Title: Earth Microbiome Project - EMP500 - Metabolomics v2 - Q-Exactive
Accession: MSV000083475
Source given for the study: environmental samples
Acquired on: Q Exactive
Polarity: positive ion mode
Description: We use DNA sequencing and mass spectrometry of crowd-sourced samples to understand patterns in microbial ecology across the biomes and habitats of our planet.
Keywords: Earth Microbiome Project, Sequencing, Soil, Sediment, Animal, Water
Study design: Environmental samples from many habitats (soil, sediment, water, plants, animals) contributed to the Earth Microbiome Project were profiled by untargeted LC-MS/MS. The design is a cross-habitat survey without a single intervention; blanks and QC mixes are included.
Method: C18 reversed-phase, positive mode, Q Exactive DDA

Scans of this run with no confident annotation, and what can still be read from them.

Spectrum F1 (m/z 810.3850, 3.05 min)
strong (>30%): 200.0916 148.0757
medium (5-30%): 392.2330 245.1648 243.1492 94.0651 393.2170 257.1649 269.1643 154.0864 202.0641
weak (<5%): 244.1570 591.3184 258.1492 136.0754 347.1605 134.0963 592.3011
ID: Small ions: 154.0864 C8H12NO2+, 94.0651 C6H8N+.

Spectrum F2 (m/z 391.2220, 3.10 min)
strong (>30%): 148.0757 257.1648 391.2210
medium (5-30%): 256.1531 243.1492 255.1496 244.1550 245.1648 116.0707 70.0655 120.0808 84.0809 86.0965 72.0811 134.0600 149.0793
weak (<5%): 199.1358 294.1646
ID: Losses from the precursor: C6H10O4 to 245.1648. Small ions: 120.0808 C8H10N+, 116.0707 C5H10NO2+, 86.0965 C5H12N+, 84.0809 C5H10N+, 72.0811 C4H10N+, 70.0655 C4H8N+. Tentative formulas, best first: C21H31N2O5+, score 0.13.

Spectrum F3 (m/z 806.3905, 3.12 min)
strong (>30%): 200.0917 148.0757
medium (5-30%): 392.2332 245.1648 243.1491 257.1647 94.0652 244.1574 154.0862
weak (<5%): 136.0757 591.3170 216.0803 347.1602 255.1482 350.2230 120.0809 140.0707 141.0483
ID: Small ions: 154.0862 C8H12NO2+, 94.0652 C6H8N+.

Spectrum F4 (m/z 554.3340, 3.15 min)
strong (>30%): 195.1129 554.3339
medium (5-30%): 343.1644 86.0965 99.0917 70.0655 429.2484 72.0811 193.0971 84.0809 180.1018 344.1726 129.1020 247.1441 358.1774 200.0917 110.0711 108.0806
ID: Tentative composition C30H44N5O5+.
Assigned peaks: 70.0655 = C4H8N+; 72.0811 = C4H10N+; 84.0809 = C5H10N+; 86.0965 = C5H12N+; 99.0917 = C5H11N2+; 108.0806 = C7H10N+; 110.0711 = C5H8N3+; 129.1020 = C6H13N2O+; 180.1018 = C10H14NO2+; 193.0971 = C10H13N2O2+; 195.1129 = C10H15N2O2+; 200.0917 = C9H14NO4+; 247.1441 = C14H19N2O2+; 343.1644 = C19H23N2O4+; 344.1726 = C17H22N5O3+; 429.2484 = C23H33N4O4+; 554.3339 = precursor

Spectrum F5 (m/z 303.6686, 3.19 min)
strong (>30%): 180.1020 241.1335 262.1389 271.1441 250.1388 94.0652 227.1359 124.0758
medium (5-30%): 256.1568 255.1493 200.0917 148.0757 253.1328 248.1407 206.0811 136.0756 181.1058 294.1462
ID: Small ions: 94.0652 C6H8N+.

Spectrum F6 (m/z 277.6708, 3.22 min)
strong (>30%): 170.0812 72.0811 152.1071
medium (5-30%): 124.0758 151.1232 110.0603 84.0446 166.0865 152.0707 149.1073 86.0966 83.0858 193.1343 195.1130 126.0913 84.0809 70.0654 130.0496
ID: Small ions: 72.0811 C4H10N+, 70.0654 C4H8N+.

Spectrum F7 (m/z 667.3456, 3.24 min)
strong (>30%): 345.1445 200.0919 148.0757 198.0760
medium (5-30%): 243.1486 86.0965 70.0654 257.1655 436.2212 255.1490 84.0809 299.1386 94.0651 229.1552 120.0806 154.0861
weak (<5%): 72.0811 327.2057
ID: Small ions: 154.0861 C8H12NO2+, 120.0806 C8H10N+, 94.0651 C6H8N+, 86.0965 C5H12N+, 84.0809 C5H10N+, 70.0654 C4H8N+.

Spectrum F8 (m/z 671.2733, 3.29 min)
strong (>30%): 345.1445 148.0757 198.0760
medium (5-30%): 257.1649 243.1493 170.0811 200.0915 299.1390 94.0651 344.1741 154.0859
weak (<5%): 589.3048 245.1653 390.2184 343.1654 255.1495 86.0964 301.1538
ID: Small ions: 170.0811 C8H12NO3+, 154.0859 C8H12NO2+, 94.0651 C6H8N+.

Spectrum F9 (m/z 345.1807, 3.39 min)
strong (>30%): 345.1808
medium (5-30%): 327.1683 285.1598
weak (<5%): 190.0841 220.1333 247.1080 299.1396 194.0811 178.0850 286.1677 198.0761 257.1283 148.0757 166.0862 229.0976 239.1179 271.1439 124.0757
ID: Tentative composition C19H25N2O4+. This spectrum alone may not be enough to confirm it.
Assigned peaks: 124.0757 = C7H10NO+; 148.0757 = C9H10NO+; 166.0862 = C9H12NO2+; 194.0811 = C10H12NO3+; 198.0761 = C9H12NO4+; 220.1333 = C13H18NO2+; 229.0976 = C13H13N2O2+; 239.1179 = C15H15N2O+; 247.1080 = C13H15N2O3+ (C6H10O lost); 257.1283 = C15H17N2O2+ (C4H8O2 lost); 271.1439 = C16H19N2O2+ (C3H6O2 lost); 285.1598 = C17H21N2O2+ (C2H4O2 lost); 286.1677 = C17H22N2O2+•; 299.1396 = C17H19N2O3+ (C2H6O lost); 345.1808 = precursor

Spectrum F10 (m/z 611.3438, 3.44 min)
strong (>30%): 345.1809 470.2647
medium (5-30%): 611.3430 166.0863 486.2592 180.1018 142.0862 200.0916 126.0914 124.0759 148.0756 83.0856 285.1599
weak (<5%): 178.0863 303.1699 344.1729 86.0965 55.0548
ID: Likely formula C33H46N4O7 ([M+H]+, ion C33H47N4O7+). Class: Tetrapyrroles and derivatives.
Chance of each structure for C33H46N4O7 [M+H]+: CCC1C(C=C2NC(Cc3[nH]c(CC4NC(=O)C(C(C)O)=C4C)c(C)c3CCC(=O)O)=C(CCC(=O)O)C2C)NC(=O)C1C (0.09); CCC1C(CC2=NC(Cc3[nH]c(CC4NC(=O)C(CCO)=C4C)c(C)c3CCC(=O)O)C(CCC(=O)O)=C2C)NC(=O)C1C (in silico) (0.07); CCC1=C(C)C(Cc2[nH]c(Cc3[nH]c(CC4NC(=O)C(C)C4CCO)c(C)c3CCC(=O)O)c(CCC(=O)O)c2C)NC1=O (in silico) (0.04); something else (0.80)
Assigned peaks: 83.0856 = C6H11+; 124.0759 = C7H10NO+; 126.0914 = C7H12NO+; 142.0862 = C7H12NO2+; 148.0756 = C9H10NO+; 166.0863 = C9H12NO2+; 178.0863 = C10H12NO2+; 180.1018 = C10H14NO2+; 200.0916 = C9H14NO4+; 285.1599 = C17H21N2O2+; 345.1809 = C19H25N2O4+; 470.2647 = C26H36N3O5+; 486.2592 = C26H36N3O6+; 611.3430 = precursor

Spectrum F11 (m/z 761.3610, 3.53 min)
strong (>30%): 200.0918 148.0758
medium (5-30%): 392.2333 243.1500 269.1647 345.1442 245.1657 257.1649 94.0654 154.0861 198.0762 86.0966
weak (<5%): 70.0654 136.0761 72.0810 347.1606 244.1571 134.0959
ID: Small ions: 154.0861 C8H12NO2+, 94.0654 C6H8N+, 86.0966 C5H12N+.

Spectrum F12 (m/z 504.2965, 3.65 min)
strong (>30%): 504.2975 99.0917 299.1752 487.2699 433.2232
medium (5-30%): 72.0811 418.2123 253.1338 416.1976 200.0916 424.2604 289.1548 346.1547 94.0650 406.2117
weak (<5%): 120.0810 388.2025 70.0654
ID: Tentative composition C29H38N5O3+.
Assigned peaks: 70.0654 = C4H8N+; 72.0811 = C4H10N+; 94.0650 = C6H8N+; 99.0917 = C5H11N2+; 120.0810 = C8H10N+; 253.1338 = C16H17N2O+; 289.1548 = C16H21N2O3+; 299.1752 = C18H23N2O2+; 346.1547 = C21H20N3O2+; 388.2025 = C24H26N3O2+; 406.2117 = C24H28N3O3+ (C5H10N2 lost); 416.1976 = C25H26N3O3+ (C4H12N2 lost); 418.2123 = C25H28N3O3+ (C4H10N2 lost); 424.2604 = C25H34N3O3+ (C4H4N2 lost); 433.2232 = C25H29N4O3+ (C4H9N lost); 487.2699 = C29H35N4O3+ (NH3 lost); 504.2975 = precursor

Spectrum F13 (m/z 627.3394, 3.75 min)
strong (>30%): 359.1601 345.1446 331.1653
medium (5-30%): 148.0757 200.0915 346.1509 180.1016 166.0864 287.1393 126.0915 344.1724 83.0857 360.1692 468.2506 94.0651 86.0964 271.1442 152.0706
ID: Tentative composition C33H47N4O8+. Another ion of the same compound would help confirm this.
Assigned peaks: 83.0857 = C6H11+; 86.0964 = C5H12N+; 94.0651 = C6H8N+; 126.0915 = C7H12NO+; 148.0757 = C9H10NO+; 152.0706 = C8H10NO2+; 166.0864 = C9H12NO2+; 180.1016 = C10H14NO2+; 200.0915 = C9H14NO4+; 271.1442 = C16H19N2O2+; 287.1393 = C16H19N2O3+; 331.1653 = C18H23N2O4+; 344.1724 = C19H24N2O4+•; 345.1446 = C18H21N2O5+; 359.1601 = C19H23N2O5+

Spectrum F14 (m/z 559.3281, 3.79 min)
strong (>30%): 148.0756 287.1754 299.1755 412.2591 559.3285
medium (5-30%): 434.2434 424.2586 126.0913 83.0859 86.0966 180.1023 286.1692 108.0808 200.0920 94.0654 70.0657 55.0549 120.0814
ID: Likely formula C33H42N4O4 ([M+H]+, ion C33H43N4O4+).
Assigned peaks: 55.0549 = C4H7+; 70.0657 = C4H8N+; 83.0859 = C6H11+; 86.0966 = C5H12N+; 94.0654 = C6H8N+; 108.0808 = C7H10N+; 120.0814 = C8H10N+; 126.0913 = C7H12NO+; 148.0756 = C9H10NO+; 180.1023 = C10H14NO2+; 200.0920 = C9H14NO4+; 287.1754 = C17H23N2O2+; 299.1755 = C18H23N2O2+; 412.2591 = C24H34N3O3+; 424.2586 = C25H34N3O3+; 434.2434 = C26H32N3O3+; 559.3285 = precursor

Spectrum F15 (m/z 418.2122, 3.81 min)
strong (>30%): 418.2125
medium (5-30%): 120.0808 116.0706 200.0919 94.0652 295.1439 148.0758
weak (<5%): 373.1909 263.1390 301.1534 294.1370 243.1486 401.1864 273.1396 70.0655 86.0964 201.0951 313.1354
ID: Losses from the precursor: NH3 to 401.1864, CH3NO to 373.1909. Small ions: 120.0808 C8H10N+, 116.0706 C5H10NO2+, 94.0652 C6H8N+, 86.0964 C5H12N+, 70.0655 C4H8N+. Commonly read as 120.0808 (phenylalanine immonium), though other structures fit.

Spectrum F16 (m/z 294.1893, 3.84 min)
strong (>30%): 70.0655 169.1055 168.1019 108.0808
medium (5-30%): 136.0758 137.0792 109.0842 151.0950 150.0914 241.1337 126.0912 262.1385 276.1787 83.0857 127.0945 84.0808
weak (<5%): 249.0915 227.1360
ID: Small ions: 150.0914 C9H12NO+, 136.0758 C8H10NO+, 126.0912 C7H12NO+, 108.0808 C7H10N+, 84.0808 C5H10N+, 83.0857 C6H11+, 70.0655 C4H8N+. Commonly read as 136.0758 (tyrosine immonium), 70.0655 (proline immonium), though other structures fit.

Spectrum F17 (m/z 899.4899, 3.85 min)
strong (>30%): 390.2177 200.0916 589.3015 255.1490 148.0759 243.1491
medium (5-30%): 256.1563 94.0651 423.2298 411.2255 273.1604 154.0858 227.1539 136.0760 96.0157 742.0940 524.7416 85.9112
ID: Small ions: 154.0858 C8H12NO2+, 136.0760 C8H10NO+, 94.0651 C6H8N+.

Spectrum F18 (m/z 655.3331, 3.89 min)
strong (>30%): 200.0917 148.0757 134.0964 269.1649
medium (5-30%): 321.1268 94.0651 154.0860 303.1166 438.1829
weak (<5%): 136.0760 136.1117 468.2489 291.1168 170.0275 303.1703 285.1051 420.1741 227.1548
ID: Small ions: 154.0860 C8H12NO2+, 134.0964 C9H12N+, 94.0651 C6H8N+.

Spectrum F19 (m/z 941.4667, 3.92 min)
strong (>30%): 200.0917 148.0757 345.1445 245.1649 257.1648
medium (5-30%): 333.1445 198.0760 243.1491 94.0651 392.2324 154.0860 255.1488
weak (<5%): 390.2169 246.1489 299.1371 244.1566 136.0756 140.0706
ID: Small ions: 154.0860 C8H12NO2+, 94.0651 C6H8N+.

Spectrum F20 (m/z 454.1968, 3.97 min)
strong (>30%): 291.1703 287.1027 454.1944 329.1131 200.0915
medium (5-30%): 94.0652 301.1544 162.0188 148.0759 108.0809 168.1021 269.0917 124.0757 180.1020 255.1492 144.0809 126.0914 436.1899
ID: Small ions: 168.1021 C9H14NO2+, 144.0809 C10H10N+, 126.0914 C7H12NO+, 124.0757 C7H10NO+, 108.0809 C7H10N+, 94.0652 C6H8N+. Tentative formulas, best first: C24H28N3O6+, score 0.48; C20H34NNaO7P+, score 0.19.

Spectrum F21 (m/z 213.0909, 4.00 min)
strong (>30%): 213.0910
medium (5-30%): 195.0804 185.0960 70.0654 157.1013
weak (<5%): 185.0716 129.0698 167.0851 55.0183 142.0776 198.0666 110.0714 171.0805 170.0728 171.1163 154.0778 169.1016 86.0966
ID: Losses from the precursor: H2O to 195.0804, CO to 185.0960, C2H2O to 171.0805, CH2O2 to 167.0851. Small ions: 169.1016 C13H13+, 157.1013 C12H13+, 129.0698 C10H9+, 110.0714 C5H8N3+, 86.0966 C5H12N+, 70.0654 C4H8N+, 55.0183 C3H3O+. Commonly read as 110.0714 (histidine immonium), 70.0654 (proline immonium), though other structures fit.

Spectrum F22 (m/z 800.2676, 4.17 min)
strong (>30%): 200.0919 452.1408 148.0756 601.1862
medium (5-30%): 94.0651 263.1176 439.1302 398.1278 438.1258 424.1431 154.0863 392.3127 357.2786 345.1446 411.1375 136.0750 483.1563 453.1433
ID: Small ions: 154.0863 C8H12NO2+, 94.0651 C6H8N+.

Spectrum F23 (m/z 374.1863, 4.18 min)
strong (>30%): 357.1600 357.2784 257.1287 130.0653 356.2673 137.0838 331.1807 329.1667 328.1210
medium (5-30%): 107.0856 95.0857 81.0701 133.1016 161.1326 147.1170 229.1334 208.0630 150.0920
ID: Losses from the precursor: NH3 to 357.1600, HNCO to 331.1807. Small ions: 161.1326 C12H17+, 147.1170 C11H15+, 133.1016 C10H13+, 130.0653 C9H8N+, 107.0856 C8H11+, 95.0857 C7H11+, 81.0701 C6H9+. Commonly read as 130.0653 (indole methylene), though other structures fit.

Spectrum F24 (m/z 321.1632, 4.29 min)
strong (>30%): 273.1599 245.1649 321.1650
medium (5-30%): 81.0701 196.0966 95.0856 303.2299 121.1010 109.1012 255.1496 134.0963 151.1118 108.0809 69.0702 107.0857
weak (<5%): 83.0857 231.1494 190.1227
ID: Losses from the precursor: CH4S to 273.1599. Tentative formulas, best first: C17H25N2O2S+, score 0.56. The first would be C17H24N2O2S as [M+H]+. If C17H25N2O2S+: peaks explained: 273.1599 C16H21N2O2+, 255.1496 C16H19N2O+, 245.1649 C15H21N2O+, 231.1494 C14H19N2O+, 190.1227 C12H16NO+, 151.1118 C10H15O+, 134.0963 C9H12N+, 121.1010 C9H13+, 109.1012 C8H13+, 108.0809 C7H10N+, 107.0857 C8H11+, 95.0856 C7H11+, 83.0857 C6H11+, 81.0701 C6H9+, 69.0702 C5H9+.

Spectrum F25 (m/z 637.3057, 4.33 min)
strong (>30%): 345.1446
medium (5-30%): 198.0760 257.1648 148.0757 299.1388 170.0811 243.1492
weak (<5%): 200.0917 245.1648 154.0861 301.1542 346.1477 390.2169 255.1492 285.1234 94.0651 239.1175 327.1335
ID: Small ions: 170.0811 C8H12NO3+. Tentative formulas, best first: C34H45N4O6S+, score 0.12; C28H46N4NaO11+, score 0.11.
